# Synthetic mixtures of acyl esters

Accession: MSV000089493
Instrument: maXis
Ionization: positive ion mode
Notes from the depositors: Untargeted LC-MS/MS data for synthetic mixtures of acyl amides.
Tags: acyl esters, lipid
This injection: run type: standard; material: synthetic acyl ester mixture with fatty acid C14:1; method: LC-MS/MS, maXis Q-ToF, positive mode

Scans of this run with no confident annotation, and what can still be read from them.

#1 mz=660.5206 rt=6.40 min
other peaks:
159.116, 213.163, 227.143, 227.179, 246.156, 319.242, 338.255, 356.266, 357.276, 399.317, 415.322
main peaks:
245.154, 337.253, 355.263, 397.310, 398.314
Best ion formula, uncertain: C40H70NO6+.
Possible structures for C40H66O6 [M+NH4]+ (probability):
- 6% CC1CCC2C(C)CCC3C(C)C(OC4CCC5(C)C(C4)CC(O)C4C5CC(O)C5(C)C(C(C)CCC(=O)O)CCC45)CC(O1)C23
- 4% CC1CCC2C(C)C(OC3CCC4(C)C(C3)CC(O)C3C4CCC4(C)C(C(C)CCC(=O)O)CCC34)CC3OC(C)(O)CCC1C32
- 90% something else
Assigned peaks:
- 159.116 C12H15+
- 213.163 C16H21+
- 227.143 C16H19O+
- 227.179 C17H23+
- 245.154 C16H21O2+
- 319.242 C24H31+
- 337.253 C24H33O+
- 355.263 C24H35O2+
- 397.310 C27H41O2+

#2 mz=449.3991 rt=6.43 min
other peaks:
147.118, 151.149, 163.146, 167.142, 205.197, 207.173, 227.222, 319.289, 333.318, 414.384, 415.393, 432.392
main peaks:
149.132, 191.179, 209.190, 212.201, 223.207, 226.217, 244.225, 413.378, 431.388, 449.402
Ion formula C29H53O3+; adduct and structure open. Another ion of the same compound would help confirm this.

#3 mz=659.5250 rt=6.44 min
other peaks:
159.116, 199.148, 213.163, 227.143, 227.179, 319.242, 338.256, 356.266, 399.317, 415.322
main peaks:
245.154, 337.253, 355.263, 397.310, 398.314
C41H71O6+; most likely C41H70O6 as [M+H]+. No structure assigned.
Possible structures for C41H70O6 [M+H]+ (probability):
- 13% CCCCC=CCCCCCCCC(=O)OC1CCC2(C)C(C1)CC(O)C1C2CC(O)C2(C)C(C(C)CCC(=O)OC(C)C)CCC12 (in silico)
- 9% CCCCCCC=CCCCCCCCCC(=O)OC1CCC2(C)C(C1)CC(O)C1C2CC(O)C2(C)C(C(C)CCC(=O)O)CCC12
- 78% something else
Assigned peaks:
- 159.116 C12H15+
- 199.148 C15H19+
- 213.163 C16H21+
- 227.143 C16H19O+
- 227.179 C17H23+
- 245.154 C16H21O2+
- 319.242 C24H31+
- 337.253 C24H33O+
- 355.263 C24H35O2+
- 397.310 C27H41O2+

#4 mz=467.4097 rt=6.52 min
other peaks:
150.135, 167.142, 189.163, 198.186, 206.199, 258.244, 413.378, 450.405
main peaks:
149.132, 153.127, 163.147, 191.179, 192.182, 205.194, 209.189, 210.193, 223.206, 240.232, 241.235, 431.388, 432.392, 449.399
C29H55O4+; most likely C29H54O4 as [M+H]+. No structure assigned.
Possible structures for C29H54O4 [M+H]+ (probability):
- 21% 15-hydroxy pentadecanoic acid-C14:1, CCCCC=CCCCCCCCC(=O)OCCCCCCCCCCCCCCC(=O)O
- 4% CCCCC=CCCCCCCCCC(=O)OCCCCCCCCCCCCCC(=O)O (in silico)
- 75% something else
Assigned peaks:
- 149.132 C11H17+
- 153.127 C10H17O+
- 163.147 C12H19+
- 167.142 C11H19O+
- 189.163 C14H21+
- 191.179 C14H23+
- 205.194 C15H25+
- 209.189 C14H25O+
- 223.206 C15H27O+
- 413.378 C29H49O+ (3 H2O lost)
- 431.388 C29H51O2+ (2 H2O lost)
- 449.399 C29H53O3+ (H2O lost)

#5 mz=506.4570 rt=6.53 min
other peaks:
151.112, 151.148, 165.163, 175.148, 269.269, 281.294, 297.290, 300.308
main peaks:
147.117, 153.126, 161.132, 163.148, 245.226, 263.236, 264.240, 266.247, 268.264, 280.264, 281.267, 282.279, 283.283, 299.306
Best ion formula, uncertain: C32H60NO3+.

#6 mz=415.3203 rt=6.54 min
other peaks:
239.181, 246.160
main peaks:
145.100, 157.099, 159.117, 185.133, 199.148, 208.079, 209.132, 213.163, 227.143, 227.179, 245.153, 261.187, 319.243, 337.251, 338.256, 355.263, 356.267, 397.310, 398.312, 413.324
Tentatively CC(C)OC(=O)CCC(C)C1CCC2C3C(O)CC4CC(O)CCC4(C)C3CC(O)C12C or a related isomer (C27H46O5, [M+H-2H2O]+).
Possible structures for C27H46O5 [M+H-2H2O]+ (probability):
- 39% CC(C)OC(=O)CCC(C)C1CCC2C3C(O)CC4CC(O)CCC4(C)C3CC(O)C12C
- 12% CCCOC(=O)CCC(C)C1CCC2C3C(O)CC4CC(O)CCC4(C)C3CC(O)C12C
- 6% CC(C)OC1CCC2(C)C(C1)CC(O)C1C2CC(O)C2(C)C(C(C)CCC(=O)O)CCC12
- 43% something else
Assigned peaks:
- 159.117 C12H15+
- 185.133 C14H17+
- 199.148 C15H19+
- 209.132 C16H17+
- 213.163 C16H21+
- 227.143 C16H19O+
- 227.179 C17H23+
- 245.153 C16H21O2+
- 246.160 C16H22O2+•
- 337.251 C24H33O+ (C3H10O2 lost)
- 355.263 C24H35O2+ (C3H8O lost)
- 397.310 C27H41O2+ (H2O lost)

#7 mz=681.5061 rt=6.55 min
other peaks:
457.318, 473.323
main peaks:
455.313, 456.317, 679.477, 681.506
C41H70NaO6+; most likely C41H70O6 as [M+Na]+. No structure assigned. Another ion of the same compound would help confirm this.
Assigned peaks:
- 473.323 C27H46NaO5+
- 681.506 C41H70NaO6+ (precursor)

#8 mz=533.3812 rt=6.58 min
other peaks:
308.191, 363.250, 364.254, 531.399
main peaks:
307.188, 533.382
C30H54NaO6+; most likely C30H54O6 as [M+Na]+. No structure assigned.
Assigned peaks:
- 307.188 C16H28NaO4+
- 363.250 C20H36NaO4+
- 533.382 C30H54NaO6+ (precursor)

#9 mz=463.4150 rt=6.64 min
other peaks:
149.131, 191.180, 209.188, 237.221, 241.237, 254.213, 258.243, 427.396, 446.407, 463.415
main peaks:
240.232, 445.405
Ion formula C30H55O3+; adduct and structure open. A better scan would help confirm this. Some main peaks are unassigned, so the spectrum may be mixed.

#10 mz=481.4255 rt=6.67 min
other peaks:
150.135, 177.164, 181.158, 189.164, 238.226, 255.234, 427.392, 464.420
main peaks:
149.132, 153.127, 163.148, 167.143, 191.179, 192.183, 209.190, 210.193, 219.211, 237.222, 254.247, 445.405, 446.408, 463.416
C30H57O4+; most likely C30H56O4 as [M+H]+. No structure assigned.
Possible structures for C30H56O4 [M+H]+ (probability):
- 24% 16-[(Z)-tetradec-9-enoyl]oxyhexadecanoic acid, CCCCC=CCCCCCCCC(=O)OCCCCCCCCCCCCCCCC(=O)O
- 12% 2-[(Z)-tetradec-9-enoyl]oxyhexadecanoic acid, CCCCC=CCCCCCCCC(=O)OC(CCCCCCCCCCCCCC)C(=O)O
- 4% 3-[(Z)-tetradec-9-enoyl]oxyhexadecanoic acid, CCCCC=CCCCCCCCC(=O)OC(CCCCCCCCCCCCC)CC(=O)O
- 60% something else
Assigned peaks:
- 149.132 C11H17+
- 153.127 C10H17O+
- 163.148 C12H19+
- 167.143 C11H19O+
- 177.164 C13H21+
- 181.158 C12H21O+
- 189.164 C14H21+
- 191.179 C14H23+
- 209.190 C14H25O+
- 219.211 C16H27+
- 427.392 C30H51O+ (3 H2O lost)

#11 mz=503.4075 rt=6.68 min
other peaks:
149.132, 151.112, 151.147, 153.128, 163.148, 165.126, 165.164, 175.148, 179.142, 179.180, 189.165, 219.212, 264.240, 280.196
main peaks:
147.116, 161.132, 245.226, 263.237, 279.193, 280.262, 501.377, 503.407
Tentatively 7-[(Z)-pentadec-10-enoyl]oxypentadecanoic acid, CCCCC=CCCCCCCCCC(=O)OC(CCCCCCCC)CCCCCC(=O)O or a related isomer (C30H56O4, [M+Na]+). Likely class: Fatty Acyls. Another ion of the same compound would help confirm this.
Assigned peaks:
- 147.116 C11H15+
- 149.132 C11H17+
- 151.112 C10H15O+
- 151.147 C11H19+
- 153.128 C10H17O+
- 161.132 C12H17+
- 163.148 C12H19+
- 165.126 C11H17O+
- 165.164 C12H21+
- 175.148 C13H19+
- 179.142 C12H19O+
- 179.180 C13H23+
- 245.226 C18H29+
- 263.237 C18H31O+
- 279.193 C15H28NaO3+
- 503.407 C30H56NaO4+ (precursor)

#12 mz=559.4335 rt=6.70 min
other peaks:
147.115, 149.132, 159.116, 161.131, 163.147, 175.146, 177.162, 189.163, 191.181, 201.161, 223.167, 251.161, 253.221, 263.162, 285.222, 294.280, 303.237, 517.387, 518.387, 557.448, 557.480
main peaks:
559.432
Best ion formula, uncertain: C33H60NaO5+.
Assigned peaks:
- 149.132 C11H17+
- 159.116 C12H15+
- 161.131 C12H17+
- 163.147 C12H19+
- 189.163 C14H21+
- 251.161 C13H24NaO3+
- 263.162 C14H24NaO3+
- 285.222 C20H29O+
- 517.387 C30H54NaO5+ (C3H6 lost)
- 559.432 C33H60NaO5+ (precursor)

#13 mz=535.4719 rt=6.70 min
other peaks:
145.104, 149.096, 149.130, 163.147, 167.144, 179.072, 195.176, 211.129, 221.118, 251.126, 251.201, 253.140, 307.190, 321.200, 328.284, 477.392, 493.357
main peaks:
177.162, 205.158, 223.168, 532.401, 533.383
Best ion formula, uncertain: C34H63O4+. A better scan would help confirm this.

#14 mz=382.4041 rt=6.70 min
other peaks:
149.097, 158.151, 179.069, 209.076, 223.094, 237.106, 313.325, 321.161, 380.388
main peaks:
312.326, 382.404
Best ion formula, uncertain: C25H52NO+. A better scan would help confirm this.
Assigned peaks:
- 312.326 C20H42NO+ (C5H10 lost)
- 382.404 C25H52NO+ (precursor)

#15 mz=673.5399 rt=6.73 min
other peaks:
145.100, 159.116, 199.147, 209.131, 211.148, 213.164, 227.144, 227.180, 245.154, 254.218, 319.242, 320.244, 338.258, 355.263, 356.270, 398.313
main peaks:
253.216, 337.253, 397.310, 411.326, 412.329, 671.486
Ion formula C42H73O6+; adduct and structure open.

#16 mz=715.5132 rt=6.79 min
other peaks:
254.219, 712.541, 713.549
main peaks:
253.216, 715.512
Best ion formula, uncertain: C41H72NaO8+. Another ion of the same compound would help confirm this.
Assigned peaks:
- 253.216 C16H29O2+
- 715.512 C41H72NaO8+ (precursor)

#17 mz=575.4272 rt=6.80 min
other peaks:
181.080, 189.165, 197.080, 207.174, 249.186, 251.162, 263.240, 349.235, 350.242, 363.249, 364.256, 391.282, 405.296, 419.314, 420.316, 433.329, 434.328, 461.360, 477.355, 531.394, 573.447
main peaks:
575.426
Best ion formula, uncertain: C33H60NaO6+. Another ion of the same compound would help confirm this.
Assigned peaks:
- 197.080 C10H13O4+
- 207.174 C14H23O+
- 251.162 C13H24NaO3+
- 349.235 C19H34NaO4+
- 363.249 C20H36NaO4+
- 405.296 C23H42NaO4+
- 419.314 C26H43O4+
- 575.426 C33H60NaO6+ (precursor)

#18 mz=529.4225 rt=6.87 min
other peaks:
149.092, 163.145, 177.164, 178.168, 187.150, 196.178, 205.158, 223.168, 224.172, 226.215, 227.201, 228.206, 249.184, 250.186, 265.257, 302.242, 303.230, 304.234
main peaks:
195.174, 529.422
Tentatively 7-[(9Z,12Z)-octadeca-9,12-dienoyl]oxytetradecanoic acid, CCCCCC=CCC=CCCCCCCCC(=O)OC(CCCCCCC)CCCCCC(=O)O or a related isomer (C32H58O4, [M+Na]+). Likely class: Fatty Acyls. Another ion of the same compound would help confirm this.
Assigned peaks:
- 149.092 C8H14NaO+
- 177.164 C13H21+
- 195.174 C13H23O+
- 205.158 C14H21O+
- 223.168 C14H23O2+
- 227.201 C14H27O2+
- 249.184 C16H25O2+
- 303.230 C20H31O2+
- 529.422 C32H58NaO4+ (precursor)

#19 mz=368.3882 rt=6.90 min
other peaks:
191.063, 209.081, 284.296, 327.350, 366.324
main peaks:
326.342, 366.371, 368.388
C24H50NO+; most likely C24H49NO as [M+H]+. No structure assigned.

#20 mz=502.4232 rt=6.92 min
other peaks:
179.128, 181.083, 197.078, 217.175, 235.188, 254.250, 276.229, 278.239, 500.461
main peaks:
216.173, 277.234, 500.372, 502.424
Best ion formula, uncertain: C30H57NNaO3+. Another ion of the same compound would help confirm this.

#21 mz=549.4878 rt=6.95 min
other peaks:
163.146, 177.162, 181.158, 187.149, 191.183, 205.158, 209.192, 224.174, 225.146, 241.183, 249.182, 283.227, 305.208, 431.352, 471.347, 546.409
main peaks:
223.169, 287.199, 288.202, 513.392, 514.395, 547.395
Best ion formula, uncertain: C35H65O4+.

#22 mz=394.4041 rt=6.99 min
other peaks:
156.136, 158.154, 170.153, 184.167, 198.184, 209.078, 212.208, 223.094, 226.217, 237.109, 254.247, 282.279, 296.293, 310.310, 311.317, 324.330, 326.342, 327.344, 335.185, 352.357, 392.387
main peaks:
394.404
C26H52NO+; most likely C26H51NO as [M+H]+. No structure assigned.
